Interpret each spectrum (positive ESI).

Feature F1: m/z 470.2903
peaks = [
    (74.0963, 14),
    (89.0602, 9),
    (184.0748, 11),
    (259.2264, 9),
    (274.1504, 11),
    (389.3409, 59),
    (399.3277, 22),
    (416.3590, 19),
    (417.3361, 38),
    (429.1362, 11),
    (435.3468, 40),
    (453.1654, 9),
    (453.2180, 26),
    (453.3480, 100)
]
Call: Fragments with one fitting formula: 89.0602 C4H9O2+, 74.0963 C4H12N+. Observed at 1.0 min.

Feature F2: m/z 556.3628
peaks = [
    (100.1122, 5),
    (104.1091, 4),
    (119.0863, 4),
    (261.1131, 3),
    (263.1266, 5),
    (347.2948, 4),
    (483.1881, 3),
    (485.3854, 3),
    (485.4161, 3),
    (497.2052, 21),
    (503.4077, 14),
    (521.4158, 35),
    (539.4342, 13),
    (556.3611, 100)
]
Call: Fragments with one fitting formula: 119.0863 C9H11+, 100.1122 C6H14N+. Observed at 1.1 min.

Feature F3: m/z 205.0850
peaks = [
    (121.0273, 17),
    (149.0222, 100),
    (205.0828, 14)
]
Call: Best ion formula, uncertain: C12H13O3+. A better scan would help confirm this. Observed at 1.1 min.

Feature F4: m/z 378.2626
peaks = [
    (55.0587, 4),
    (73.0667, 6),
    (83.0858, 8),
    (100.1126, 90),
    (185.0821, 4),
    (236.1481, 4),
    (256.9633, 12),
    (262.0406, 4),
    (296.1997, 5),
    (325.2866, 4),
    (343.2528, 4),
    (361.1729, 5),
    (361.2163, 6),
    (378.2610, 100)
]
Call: Fragments with one fitting formula: 100.1126 C6H14N+, 83.0858 C6H11+. Ranked ion formulas (unconfirmed): C22H36NO4+, score 0.30. Observed at 1.1 min.

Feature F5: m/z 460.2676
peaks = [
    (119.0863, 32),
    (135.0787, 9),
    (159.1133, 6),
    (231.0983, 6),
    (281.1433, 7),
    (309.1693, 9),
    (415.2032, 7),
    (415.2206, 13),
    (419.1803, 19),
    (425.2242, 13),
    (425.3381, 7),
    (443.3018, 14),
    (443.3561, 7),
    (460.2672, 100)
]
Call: Best ion formula, uncertain: C26H38NO6+. A better scan would help confirm this. Observed at 1.1 min.

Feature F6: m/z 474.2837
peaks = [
    (59.0627, 44),
    (111.0432, 13, "C6H7O2+"),
    (119.0858, 86, "C9H11+"),
    (135.0792, 12),
    (161.1336, 18),
    (261.1132, 52, "C15H17O4+"),
    (263.1284, 37, "C15H19O4+"),
    (305.1785, 10),
    (305.2506, 8),
    (323.2567, 12, "C20H35O3+"),
    (397.1993, 20, "C24H29O5+"),
    (415.2115, 12, "C24H31O6+"),
    (439.2533, 100),
    (457.2596, 56, "C27H37O6+")
]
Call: Best ion formula, uncertain: C27H40NO6+. Confidence 0.61. Observed at 1.1 min.

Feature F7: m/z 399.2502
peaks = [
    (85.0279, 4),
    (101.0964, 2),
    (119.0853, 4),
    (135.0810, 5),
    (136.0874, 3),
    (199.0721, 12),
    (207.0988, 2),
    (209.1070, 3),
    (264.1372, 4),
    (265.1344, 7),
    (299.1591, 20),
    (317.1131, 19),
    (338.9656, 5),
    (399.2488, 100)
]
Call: The ion is C18H40O7P+. Observed at 1.2 min.

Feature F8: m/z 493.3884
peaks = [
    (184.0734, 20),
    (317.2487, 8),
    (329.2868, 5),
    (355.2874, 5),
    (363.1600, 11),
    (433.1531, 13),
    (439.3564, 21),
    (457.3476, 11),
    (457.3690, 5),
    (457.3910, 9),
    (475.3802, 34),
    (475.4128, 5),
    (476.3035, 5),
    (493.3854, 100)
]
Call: Losses from the precursor: 2 H2O to 457.3690, 3 H2O to 439.3564. Observed at 1.2 min.

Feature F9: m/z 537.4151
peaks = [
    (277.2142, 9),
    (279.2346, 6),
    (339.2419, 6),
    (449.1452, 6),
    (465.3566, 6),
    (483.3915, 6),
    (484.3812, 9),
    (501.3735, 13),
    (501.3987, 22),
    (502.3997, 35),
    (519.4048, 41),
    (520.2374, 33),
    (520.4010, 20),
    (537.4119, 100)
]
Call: Best ion formula, uncertain: C32H57O6+. Observed at 1.2 min.

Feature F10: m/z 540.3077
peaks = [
    (104.1057, 4),
    (274.2691, 3),
    (437.1995, 4),
    (469.3528, 3),
    (477.3974, 4),
    (481.2344, 40, "C23H39NaO7P+"),
    (482.3278, 3),
    (487.3734, 6),
    (504.4234, 4),
    (505.3865, 9),
    (505.4356, 3),
    (522.4207, 4),
    (523.3859, 3),
    (540.3040, 100, "C26H48NNaO7P+ precursor")
]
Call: A weak lead: LPC 18:3, C26H48NO7P, [M+Na]+. The call may need more than this one scan. Confidence 0.52. Observed at 1.2 min.

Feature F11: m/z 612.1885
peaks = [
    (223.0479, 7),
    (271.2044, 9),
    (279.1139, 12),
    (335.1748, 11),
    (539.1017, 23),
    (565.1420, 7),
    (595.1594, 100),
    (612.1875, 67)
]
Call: Unassigned. Observed at 1.2 min.

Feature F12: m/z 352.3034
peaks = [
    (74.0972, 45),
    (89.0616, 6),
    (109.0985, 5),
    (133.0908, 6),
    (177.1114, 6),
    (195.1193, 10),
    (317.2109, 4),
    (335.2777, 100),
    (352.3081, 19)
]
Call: Losses from the precursor: NH3 to 335.2777. Fragments with one fitting formula: 74.0972 C4H12N+. Ranked ion formulas (unconfirmed): C22H42NS+, score 0.22. Observed at 1.2 min.

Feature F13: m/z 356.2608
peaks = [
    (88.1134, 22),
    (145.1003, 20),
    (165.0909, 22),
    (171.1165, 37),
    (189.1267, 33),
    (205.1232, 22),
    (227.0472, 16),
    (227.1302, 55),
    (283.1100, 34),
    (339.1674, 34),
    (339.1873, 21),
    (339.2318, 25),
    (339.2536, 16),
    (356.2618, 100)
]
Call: Fragments with one fitting formula: 145.1003 C11H13+. Observed at 1.2 min.

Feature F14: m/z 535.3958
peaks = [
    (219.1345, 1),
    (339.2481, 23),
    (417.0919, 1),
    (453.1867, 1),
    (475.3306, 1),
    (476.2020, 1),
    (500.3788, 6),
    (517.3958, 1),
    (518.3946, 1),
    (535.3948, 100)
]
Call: The ion is C30H56NaO6+. Another ion of the same compound would help confirm this. Observed at 1.2 min.

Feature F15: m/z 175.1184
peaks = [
    (60.0564, 8),
    (70.0660, 42, "C4H8N+"),
    (72.0841, 3),
    (98.0600, 3, "C5H8NO+"),
    (112.0907, 4),
    (116.0718, 16),
    (130.0944, 9),
    (158.0937, 18),
    (158.1065, 3),
    (175.1175, 100, "C6H15N4O2+ precursor")
]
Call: [M+H]+ of C6H14N4O2, probably Arginine, NC(N)=NCCCC(N)C(=O)O. A better scan would help confirm this. Confidence 0.75. Observed at 1.2 min.
Possible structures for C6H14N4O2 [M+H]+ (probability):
- Arginine, NC(N)=NCCCC(N)C(=O)O: 0.75
- something else: 0.25

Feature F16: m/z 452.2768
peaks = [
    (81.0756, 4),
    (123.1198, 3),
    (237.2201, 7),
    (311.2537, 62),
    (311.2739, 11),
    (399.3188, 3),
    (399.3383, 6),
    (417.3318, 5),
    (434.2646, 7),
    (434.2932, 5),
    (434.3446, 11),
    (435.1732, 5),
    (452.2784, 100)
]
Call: The ion is C21H43NO7P+. Observed at 1.3 min.

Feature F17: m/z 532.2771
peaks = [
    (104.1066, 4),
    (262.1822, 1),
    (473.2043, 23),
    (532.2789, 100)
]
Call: Losses from the precursor: C3H9N to 473.2043. Fragments with one fitting formula: 104.1066 C5H14NO+. Commonly read as 104.1066 (choline), though other structures fit. Observed at 1.3 min.

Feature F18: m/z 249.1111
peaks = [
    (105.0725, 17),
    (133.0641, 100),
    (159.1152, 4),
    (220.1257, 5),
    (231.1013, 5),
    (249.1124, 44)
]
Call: Ranked ion formulas (unconfirmed): C14H17O4+, score 0.76. Top candidate: [M+H]+ of C14H16O4. If C14H17O4+: assigned ions: 231.1013 C14H15O3+, 133.0641 C9H9O+. Observed at 1.3 min.

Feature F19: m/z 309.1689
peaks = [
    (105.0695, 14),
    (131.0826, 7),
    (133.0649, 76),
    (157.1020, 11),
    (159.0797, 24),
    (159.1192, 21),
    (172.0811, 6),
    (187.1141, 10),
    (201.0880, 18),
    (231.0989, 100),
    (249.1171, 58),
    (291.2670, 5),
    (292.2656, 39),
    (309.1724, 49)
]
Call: Best ion formula, uncertain: C17H25O5+. A better scan would help confirm this. Observed at 1.3 min.

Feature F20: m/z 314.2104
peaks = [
    (91.0541, 9, "C7H7+"),
    (119.0849, 100, "C9H11+"),
    (149.0232, 7),
    (150.0264, 7),
    (235.1528, 4),
    (249.1647, 9, "C19H21+"),
    (279.1747, 23, "C20H23O+"),
    (279.2326, 6),
    (297.2836, 5),
    (314.2094, 28, "C20H28NO2+ precursor")
]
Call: C20H28NO2+; most likely C20H24O2 as [M+NH4]+. No structure assigned. Confidence 0.77. Observed at 1.3 min.

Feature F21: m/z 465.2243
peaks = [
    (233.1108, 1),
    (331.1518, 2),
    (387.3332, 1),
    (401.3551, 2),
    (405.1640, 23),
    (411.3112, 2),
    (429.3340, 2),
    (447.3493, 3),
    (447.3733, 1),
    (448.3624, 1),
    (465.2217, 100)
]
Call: Best ion formula, uncertain: C26H34NaO6+. Another ion of the same compound would help confirm this. Observed at 1.3 min.

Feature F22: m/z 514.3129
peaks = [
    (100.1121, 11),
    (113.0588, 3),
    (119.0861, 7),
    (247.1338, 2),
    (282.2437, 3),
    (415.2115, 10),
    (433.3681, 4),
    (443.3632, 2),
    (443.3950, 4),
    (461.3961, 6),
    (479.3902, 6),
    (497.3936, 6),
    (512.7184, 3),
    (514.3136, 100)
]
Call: Fragments with one fitting formula: 119.0861 C9H11+, 100.1121 C6H14N+. Observed at 1.3 min.

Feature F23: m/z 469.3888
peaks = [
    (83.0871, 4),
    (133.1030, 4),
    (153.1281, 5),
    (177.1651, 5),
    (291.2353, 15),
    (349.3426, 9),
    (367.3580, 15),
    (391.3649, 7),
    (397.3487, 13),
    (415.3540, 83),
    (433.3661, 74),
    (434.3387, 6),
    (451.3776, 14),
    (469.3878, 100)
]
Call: Losses from the precursor: H2O to 451.3776. Fragments with one fitting formula: 153.1281 C10H17O+. Observed at 1.4 min.

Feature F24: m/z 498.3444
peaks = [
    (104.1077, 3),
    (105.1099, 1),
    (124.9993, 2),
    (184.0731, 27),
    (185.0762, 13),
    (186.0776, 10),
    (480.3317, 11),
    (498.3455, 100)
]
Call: Best ion formula, uncertain: C24H51NO7P+. What was isolated is the M+2 isotope of that ion. Observed at 1.6 min.

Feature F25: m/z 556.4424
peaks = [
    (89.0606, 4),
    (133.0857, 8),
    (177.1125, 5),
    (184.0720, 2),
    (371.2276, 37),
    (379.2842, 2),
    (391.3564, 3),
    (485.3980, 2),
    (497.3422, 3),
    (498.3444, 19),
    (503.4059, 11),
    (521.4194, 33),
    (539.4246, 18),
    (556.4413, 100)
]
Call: [M+NH4]+ of C28H58O9; a weak lead is Octaethylene glycol monododecyl ether, CCCCCCCCCCCCOCCOCCOCCOCCOCCOCCOCCOCCO or something close to it. Observed at 1.6 min.

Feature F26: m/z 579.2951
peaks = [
    (104.1061, 6),
    (184.0716, 8),
    (301.1416, 100, "C16H22NaO4+"),
    (460.2492, 6),
    (463.2757, 5),
    (496.3407, 7),
    (519.3241, 19),
    (520.3484, 6),
    (521.3434, 62)
]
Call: Best ion formula, uncertain: C32H44NaO8+. A better scan would help confirm this. Confidence 0.80. Observed at 1.6 min.

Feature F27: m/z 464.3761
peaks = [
    (131.0860, 6, "C10H11+"),
    (135.0799, 9, "C9H11O+"),
    (149.0983, 7),
    (163.1487, 19, "C12H19+"),
    (167.1078, 7),
    (187.1483, 11, "C14H19+"),
    (205.1574, 20),
    (223.1690, 100, "C14H23O2+"),
    (263.1929, 5),
    (401.3389, 21),
    (411.3267, 31, "C28H43O2+"),
    (429.3376, 25, "C28H45O3+"),
    (447.3466, 90, "C28H47O4+"),
    (464.3732, 86, "C28H50NO4+ precursor")
]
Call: C28H50NO4+; most likely C28H46O4 as [M+NH4]+. No structure assigned. Confidence 0.77. Observed at 1.6 min.

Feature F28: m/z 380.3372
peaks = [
    (89.0598, 17),
    (102.1268, 6),
    (133.0853, 18),
    (177.1127, 6),
    (195.1226, 100, "C8H19O5+"),
    (363.3102, 69, "C20H43O5+"),
    (380.3372, 44, "C20H46NO5+ precursor")
]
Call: [M+NH4]+ of C20H42O5; probably 3,6,9,12-Tetraoxatetracosan-1-ol, CCCCCCCCCCCCOCCOCCOCCOCCO or a near isomer. Likely class: Organooxygen compounds. Confidence 0.79. Observed at 1.8 min.
Possible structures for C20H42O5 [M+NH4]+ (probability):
- 3,6,9,12-Tetraoxatetracosan-1-ol, CCCCCCCCCCCCOCCOCCOCCOCCO: 0.79
- 2-[2-[2-[2-(3-methylundecoxy)ethoxy]ethoxy]ethoxy]ethanol, CCCCCCCCC(C)CCOCCOCCOCCOCCO: 0.04
- something else: 0.17

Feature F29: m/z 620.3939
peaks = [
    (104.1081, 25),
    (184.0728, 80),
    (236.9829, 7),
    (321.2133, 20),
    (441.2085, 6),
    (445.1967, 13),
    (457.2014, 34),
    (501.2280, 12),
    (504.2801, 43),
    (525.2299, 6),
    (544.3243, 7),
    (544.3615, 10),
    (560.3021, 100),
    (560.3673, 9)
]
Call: Best ion formula, uncertain: C31H59NO9P+. Observed at 1.8 min.

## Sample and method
Material: pooled human plasma standard
Method: QTOF positive mode
Run type: standard
Dataset: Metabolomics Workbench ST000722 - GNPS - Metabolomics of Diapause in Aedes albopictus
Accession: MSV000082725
